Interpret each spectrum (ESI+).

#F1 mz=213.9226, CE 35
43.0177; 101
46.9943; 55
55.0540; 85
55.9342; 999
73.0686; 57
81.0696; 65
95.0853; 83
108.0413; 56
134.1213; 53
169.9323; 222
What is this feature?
Likely inorganic or metal-containing ion. Confidence 0.80. RT = 465 s

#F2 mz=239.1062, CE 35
45.0334; 999 = C2H5O+
73.0466; 927
81.0698; 161 = C6H9+
88.0753; 156 = C4H10NO+
89.0595; 431 = C4H9O2+
91.0572; 918 = C4H11S+
123.0802; 279 = C8H11O+
131.1179; 224 = C6H15N2O+
133.1008; 140
181.0853; 127
What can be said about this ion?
Tentatively 4-(2-Hydroxyethyl)-1-piperazineethanesulfonic acid, O=S(=O)(O)CCN1CCN(CCO)CC1 (C8H18N2O4S, [M+H]+). This spectrum alone may not be enough to confirm it. Confidence 0.59. The spectrum may be mixed. RT = 469 s.
Chance of each structure for C8H18N2O4S [M+H]+: 4-(2-Hydroxyethyl)-1-piperazineethanesulfonic acid, O=S(=O)(O)CCN1CCN(CCO)CC1, p=59%; none of these, p=41%

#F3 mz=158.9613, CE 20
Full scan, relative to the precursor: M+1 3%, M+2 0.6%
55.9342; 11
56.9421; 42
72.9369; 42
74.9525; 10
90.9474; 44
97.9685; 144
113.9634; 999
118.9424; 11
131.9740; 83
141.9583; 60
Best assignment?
Likely inorganic or metal-containing ion. Confidence 0.80. RT = 475 s

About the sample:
Source: Homo sapiens
MS platform: Thermo Orbitrap Fusion Lumos Tribrid
Health: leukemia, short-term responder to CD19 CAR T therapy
Method: reversed-phase positive mode
Treatment: rapamycin (mTOR inhibitor)
Material: CAR-T cells
Sample metadata: outcome: Short term responders
Dataset: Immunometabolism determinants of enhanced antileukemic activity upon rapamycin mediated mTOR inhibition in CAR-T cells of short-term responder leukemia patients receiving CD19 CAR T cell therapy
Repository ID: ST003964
